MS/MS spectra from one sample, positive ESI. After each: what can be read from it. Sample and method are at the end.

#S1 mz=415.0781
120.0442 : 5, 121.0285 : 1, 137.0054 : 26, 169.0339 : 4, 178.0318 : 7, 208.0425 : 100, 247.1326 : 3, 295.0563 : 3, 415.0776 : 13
Tentative composition C20H19N2O4S2+. Confidence 0.77. Retention 5.1 min.
Annotated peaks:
415.0776: precursor
208.0425: C10H10NO2S+
178.0318: C9H8NOS+
137.0054: C7H5OS+
120.0442: C7H6NO+

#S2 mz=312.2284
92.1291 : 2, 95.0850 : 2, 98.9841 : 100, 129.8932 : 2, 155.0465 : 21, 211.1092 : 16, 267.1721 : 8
Likely formula C14H31O4P ([M+NH4]+, ion C14H35NO4P+). Class: Organic phosphoric acids and derivatives. Confidence 0.72. Retention 5.2 min.
Candidates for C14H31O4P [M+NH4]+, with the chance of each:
dibutyl hexyl phosphate, CCCCCCOP(=O)(OCCCC)OCCCC, p=11%
butyl ethyl octyl phosphate, CCCCCCCCOP(=O)(OCC)OCCCC, p=4%
none of these, p=85%
Annotated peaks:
267.1721: C12H28O4P+ (C2H7N lost)
211.1092: C8H20O4P+
155.0465: C4H12O4P+
98.9841: H4O4P+

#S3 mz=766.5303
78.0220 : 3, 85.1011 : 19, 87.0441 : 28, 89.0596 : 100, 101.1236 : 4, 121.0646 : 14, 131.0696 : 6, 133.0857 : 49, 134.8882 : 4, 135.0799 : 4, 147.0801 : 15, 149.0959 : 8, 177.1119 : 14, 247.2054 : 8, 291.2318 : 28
[M+NH4]+ of C39H72O13; a weak lead is CCCCCCCCCc1ccc(OCCOCCOCCOCCOCCOCCOCCOCCOCCOCCOCCOCCO)cc1 or something close to it. Confidence 0.52. Retention 5.3 min.
Candidates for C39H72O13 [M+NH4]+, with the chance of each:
CCCCCCCCCc1ccc(OCCOCCOCCOCCOCCOCCOCCOCCOCCOCCOCCOCCO)cc1, p=20%
CCCCCCC(C)(C)c1ccc(OCCOCCOCCOCCOCCOCCOCCOCCOCCOCCOCCOCCO)cc1, p=4%
none of these, p=76%
Annotated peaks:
291.2318: C19H31O2+
247.2054: C17H27O+
177.1119: C8H17O4+
149.0959: C10H13O+
147.0801: C10H11O+
135.0799: C9H11O+
133.0857: C6H13O3+
131.0696: C6H11O3+
121.0646: C8H9O+
89.0596: C4H9O2+
87.0441: C4H7O2+
85.1011: C6H13+

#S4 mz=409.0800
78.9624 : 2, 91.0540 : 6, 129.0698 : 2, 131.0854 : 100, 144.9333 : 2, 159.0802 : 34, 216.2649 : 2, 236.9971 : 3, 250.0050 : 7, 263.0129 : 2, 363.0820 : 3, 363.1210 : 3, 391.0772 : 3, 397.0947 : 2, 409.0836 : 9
Tentative formulas, best first: C17H18N2O8P+ (score 0.64, explains 71%). If right, neutral C17H17N2O8P, [M+H]+. Under C17H18N2O8P+: peaks explained: 159.0802 C11H11O+, 131.0854 C10H11+, 91.0540 C7H7+. Retention 5.3 min.

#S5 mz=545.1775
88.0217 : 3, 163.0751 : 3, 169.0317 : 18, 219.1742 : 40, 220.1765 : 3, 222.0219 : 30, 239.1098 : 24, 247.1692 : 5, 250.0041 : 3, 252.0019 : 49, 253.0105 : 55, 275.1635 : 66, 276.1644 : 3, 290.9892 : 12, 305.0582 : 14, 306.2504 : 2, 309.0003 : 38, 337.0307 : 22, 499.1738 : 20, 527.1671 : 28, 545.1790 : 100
Likely Vilaprisan, CC12CC(c3ccc(S(C)(=O)=O)cc3)C3=C4CCC(=O)C=C4CCC3C1CCC2(O)C(F)(F)C(F)(F)F (C27H29F5O4S, [M+H]+). Confidence 0.72. Retention 5.1 min.
Candidates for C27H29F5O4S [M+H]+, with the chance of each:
Vilaprisan, CC12CC(c3ccc(S(C)(=O)=O)cc3)C3=C4CCC(=O)C=C4CCC3C1CCC2(O)C(F)(F)C(F)(F)F, p=72%
none of these, p=28%
Annotated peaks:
545.1790: precursor
527.1671: C27H28F5O3S+ (H2O lost)
499.1738: C26H28F5O2S+ (CH2O2 lost)
169.0317: C8H9O2S+
163.0751: C10H11O2+

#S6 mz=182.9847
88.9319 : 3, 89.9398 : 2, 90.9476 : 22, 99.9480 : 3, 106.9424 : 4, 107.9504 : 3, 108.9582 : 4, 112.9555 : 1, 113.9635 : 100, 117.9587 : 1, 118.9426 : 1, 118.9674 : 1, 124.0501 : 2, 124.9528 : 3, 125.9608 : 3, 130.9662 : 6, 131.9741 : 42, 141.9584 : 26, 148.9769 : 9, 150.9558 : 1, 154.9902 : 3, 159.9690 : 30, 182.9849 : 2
Likely iron adduct ion: FeC5H7N2O2+. Confidence 0.91. Retention 5.0 min.

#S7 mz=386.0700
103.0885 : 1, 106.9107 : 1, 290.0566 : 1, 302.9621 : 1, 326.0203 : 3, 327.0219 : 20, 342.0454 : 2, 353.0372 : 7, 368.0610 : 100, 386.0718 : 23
Tentative formulas, best first: C15H16NO11+ (score 0.77, explains 75%); C19H14ClFN3O3+ (score 0.08, explains 80%). If right, neutral C15H15NO11, [M+H]+. Retention 5.0 min.

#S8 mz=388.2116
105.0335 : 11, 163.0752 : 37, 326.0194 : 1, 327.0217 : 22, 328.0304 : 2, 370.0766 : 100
Tentative composition C22H30NO5+. Some main peaks are unassigned, so the spectrum may be mixed. Retention 5.3 min.

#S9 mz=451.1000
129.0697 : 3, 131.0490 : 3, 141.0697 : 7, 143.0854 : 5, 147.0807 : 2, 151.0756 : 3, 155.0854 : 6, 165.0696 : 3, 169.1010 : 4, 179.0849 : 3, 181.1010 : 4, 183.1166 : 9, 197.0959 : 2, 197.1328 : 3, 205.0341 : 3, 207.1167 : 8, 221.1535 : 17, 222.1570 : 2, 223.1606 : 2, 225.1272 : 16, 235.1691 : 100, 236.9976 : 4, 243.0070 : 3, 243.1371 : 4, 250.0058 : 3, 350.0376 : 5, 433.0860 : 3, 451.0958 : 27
Tentative formulas, best first: C20H23N2O6S2+ (score 0.22, explains 97%). By mass alone: 155.0854 C12H11+, 141.0697 C11H9+. Retention 5.4 min.

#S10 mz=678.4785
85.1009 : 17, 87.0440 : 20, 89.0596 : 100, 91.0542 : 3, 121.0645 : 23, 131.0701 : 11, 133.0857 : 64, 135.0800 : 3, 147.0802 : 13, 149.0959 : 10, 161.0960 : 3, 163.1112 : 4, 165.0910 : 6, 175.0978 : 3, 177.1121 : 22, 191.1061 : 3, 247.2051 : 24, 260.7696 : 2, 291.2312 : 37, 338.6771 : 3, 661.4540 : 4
[M+NH4]+ of C35H64O11; a weak lead is CCCCCCCCCc1ccc(OCCOCCOCCOCCOCCOCCOCCOCCOCCOCCO)cc1 or something close to it. Class: Phenol ethers. Confidence 0.52. Retention 5.4 min.
Candidates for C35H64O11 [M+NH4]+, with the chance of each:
CCCCCCCCCc1ccc(OCCOCCOCCOCCOCCOCCOCCOCCOCCOCCO)cc1, p=10%
CCCCCCC(C)(C)c1ccc(OCCOCCOCCOCCOCCOCCOCCOCCOCCOCCO)cc1, p=10%
CC(C)CC(C)CC(C)c1ccc(OCCOCCOCCOCCOCCOCCOCCOCCOCCOCCO)cc1, p=6%
none of these, p=74%
Annotated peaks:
291.2312: C19H31O2+
247.2051: C17H27O+
177.1121: C8H17O4+
165.0910: C10H13O2+
163.1112: C11H15O+
149.0959: C10H13O+
147.0802: C10H11O+
133.0857: C6H13O3+
131.0701: C6H11O3+
121.0645: C8H9O+
89.0596: C4H9O2+
87.0440: C4H7O2+
85.1009: C6H13+

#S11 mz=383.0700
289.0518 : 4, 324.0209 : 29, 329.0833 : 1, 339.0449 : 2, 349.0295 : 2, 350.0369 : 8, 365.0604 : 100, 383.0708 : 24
Tentative formulas, best first: C21H17Cl2N2O+ (score 0.21, explains 100%). Neutral losses: H2O to 365.0604. Retention 5.0 min.

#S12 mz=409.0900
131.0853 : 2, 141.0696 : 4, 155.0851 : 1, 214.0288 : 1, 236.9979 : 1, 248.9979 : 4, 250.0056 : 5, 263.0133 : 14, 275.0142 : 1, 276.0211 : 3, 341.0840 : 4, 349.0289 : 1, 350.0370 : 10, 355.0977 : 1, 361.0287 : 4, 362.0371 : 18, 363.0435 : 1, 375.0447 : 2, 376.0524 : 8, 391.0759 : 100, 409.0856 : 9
Tentative formulas, best first: C20H20Cl2FN2O2+ (score 0.49, explains 95%). Retention 5.3 min.

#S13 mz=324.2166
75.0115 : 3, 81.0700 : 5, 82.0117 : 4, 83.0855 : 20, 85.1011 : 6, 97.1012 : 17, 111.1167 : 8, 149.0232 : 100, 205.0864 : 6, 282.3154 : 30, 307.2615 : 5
Likely formula C18H26O4 ([M+NH4]+, ion C18H30NO4+). Class: Benzene and substituted derivatives. Confidence 0.74. Retention 5.4 min.
Annotated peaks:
149.0232: C8H5O3+
111.1167: C8H15+
97.1012: C7H13+
85.1011: C6H13+
83.0855: C6H11+
81.0700: C6H9+

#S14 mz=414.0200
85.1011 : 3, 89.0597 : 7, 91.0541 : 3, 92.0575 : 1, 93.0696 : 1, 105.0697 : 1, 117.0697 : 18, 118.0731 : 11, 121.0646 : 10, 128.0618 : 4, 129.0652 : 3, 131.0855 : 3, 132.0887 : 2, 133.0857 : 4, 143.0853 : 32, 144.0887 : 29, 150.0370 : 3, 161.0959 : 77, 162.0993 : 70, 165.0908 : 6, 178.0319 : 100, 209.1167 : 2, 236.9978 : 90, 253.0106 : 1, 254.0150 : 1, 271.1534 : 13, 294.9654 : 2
By mass alone: 143.0853 C11H11+, 117.0697 C9H9+, 89.0597 C4H9O2+. Retention 5.4 min.

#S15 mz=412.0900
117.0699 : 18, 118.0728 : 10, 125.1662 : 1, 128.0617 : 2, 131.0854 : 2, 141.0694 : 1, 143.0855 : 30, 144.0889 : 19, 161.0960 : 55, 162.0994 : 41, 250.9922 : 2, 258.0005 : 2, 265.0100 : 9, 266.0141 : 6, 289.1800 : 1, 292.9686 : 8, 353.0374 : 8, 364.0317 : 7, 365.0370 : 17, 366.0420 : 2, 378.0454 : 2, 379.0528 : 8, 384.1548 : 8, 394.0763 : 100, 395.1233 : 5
By mass alone: 143.0855 C11H11+, 117.0699 C9H9+. Retention 5.3 min.

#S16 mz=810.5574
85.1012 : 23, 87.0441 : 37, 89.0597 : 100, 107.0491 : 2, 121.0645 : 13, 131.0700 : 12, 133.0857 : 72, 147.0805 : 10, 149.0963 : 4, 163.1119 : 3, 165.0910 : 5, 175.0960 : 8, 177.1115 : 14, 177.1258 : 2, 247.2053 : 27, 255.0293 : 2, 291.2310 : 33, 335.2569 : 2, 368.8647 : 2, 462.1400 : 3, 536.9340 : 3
[M+NH4]+ of C41H76O14; a weak lead is CCCCCCCCCc1ccc(OCCOCCOCCOCCOCCOCCOCCOCCOCCOCCOCCOCCOCCO)cc1 or something close to it. Confidence 0.52. Retention 5.3 min.
Candidates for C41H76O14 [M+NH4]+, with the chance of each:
CCCCCCCCCc1ccc(OCCOCCOCCOCCOCCOCCOCCOCCOCCOCCOCCOCCOCCO)cc1, p=12%
CCCCCCC(C)(C)c1ccc(OCCOCCOCCOCCOCCOCCOCCOCCOCCOCCOCCOCCOCCO)cc1, p=5%
CCC(C)CCC(CC)c1ccc(OCCOCCOCCOCCOCCOCCOCCOCCOCCOCCOCCOCCOCCO)cc1, p=5%
CCCCCC(C)(CC)c1ccc(OCCOCCOCCOCCOCCOCCOCCOCCOCCOCCOCCOCCOCCO)cc1, p=3%
none of these, p=75%
Annotated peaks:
291.2310: C19H31O2+
247.2053: C17H27O+
177.1115: C8H17O4+
175.0960: C8H15O4+
165.0910: C10H13O2+
149.0963: C10H13O+
147.0805: C10H11O+
133.0857: C6H13O3+
131.0700: C6H11O3+
121.0645: C8H9O+
89.0597: C4H9O2+
87.0441: C4H7O2+
85.1012: C6H13+

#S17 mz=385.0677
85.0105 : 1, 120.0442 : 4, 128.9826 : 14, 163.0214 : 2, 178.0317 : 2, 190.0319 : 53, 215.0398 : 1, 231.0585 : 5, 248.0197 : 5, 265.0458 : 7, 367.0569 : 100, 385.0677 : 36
Tentative formulas, best first: C19H17N2O3S2+ (score 0.49, explains 100%). Neutral losses: H2O to 367.0569. Retention 5.1 min.

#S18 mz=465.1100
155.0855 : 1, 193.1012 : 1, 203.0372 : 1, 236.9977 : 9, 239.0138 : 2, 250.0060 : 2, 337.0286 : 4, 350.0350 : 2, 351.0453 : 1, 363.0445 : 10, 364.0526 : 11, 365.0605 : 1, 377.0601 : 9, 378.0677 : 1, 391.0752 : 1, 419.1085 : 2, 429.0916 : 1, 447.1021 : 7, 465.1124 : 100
Tentative formulas, best first: C18H22N2NaO11+ (score 0.56, explains 95%). If right, neutral C18H22N2O11, [M+Na]+. Under C18H22N2NaO11+: fragment formulas: 447.1021 C18H20N2NaO10+, 351.0453 C14H11N2O9+, 193.1012 C15H13+, 155.0855 C12H11+. Retention 5.3 min.

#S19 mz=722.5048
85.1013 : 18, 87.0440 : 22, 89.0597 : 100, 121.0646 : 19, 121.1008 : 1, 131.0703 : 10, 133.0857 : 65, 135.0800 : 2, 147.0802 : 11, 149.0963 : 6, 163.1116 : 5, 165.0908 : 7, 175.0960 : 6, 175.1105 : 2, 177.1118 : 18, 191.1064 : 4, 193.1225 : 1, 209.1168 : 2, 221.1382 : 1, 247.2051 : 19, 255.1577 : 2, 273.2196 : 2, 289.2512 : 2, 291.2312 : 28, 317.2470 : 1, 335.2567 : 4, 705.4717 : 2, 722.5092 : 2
[M+NH4]+ of C37H68O12; a weak lead is CCCCCCCCCc1ccc(OCCOCCOCCOCCOCCOCCOCCOCCOCCOCCOCCO)cc1 or something close to it. Class: Phenol ethers. Confidence 0.52. Retention 5.3 min.
Candidates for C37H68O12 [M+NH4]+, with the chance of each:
CCCCCCCCCc1ccc(OCCOCCOCCOCCOCCOCCOCCOCCOCCOCCOCCO)cc1, p=26%
CCCCCCC(C)(C)c1ccc(OCCOCCOCCOCCOCCOCCOCCOCCOCCOCCOCCO)cc1, p=11%
CCC(C)CCC(CC)c1ccc(OCCOCCOCCOCCOCCOCCOCCOCCOCCOCCOCCO)cc1, p=6%
none of these, p=57%
Annotated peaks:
722.5092: precursor
335.2567: C21H35O3+
291.2312: C19H31O2+
247.2051: C17H27O+
177.1118: C8H17O4+
175.0960: C8H15O4+
165.0908: C10H13O2+
163.1116: C11H15O+
149.0963: C10H13O+
147.0802: C10H11O+
133.0857: C6H13O3+
131.0703: C6H11O3+
121.0646: C8H9O+
89.0597: C4H9O2+
87.0440: C4H7O2+
85.1013: C6H13+

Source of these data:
Organism or sample type: Pseudomonas
MS platform: Q Exactive
Preparation in this study: Crude Pseudomonas extract fractionated by SPE (20-100%) and numbered chromatographic fractions; LC-MS/MS on a Q Exactive.
Fraction: 10
Title: Fractions Pseudomonas
Repository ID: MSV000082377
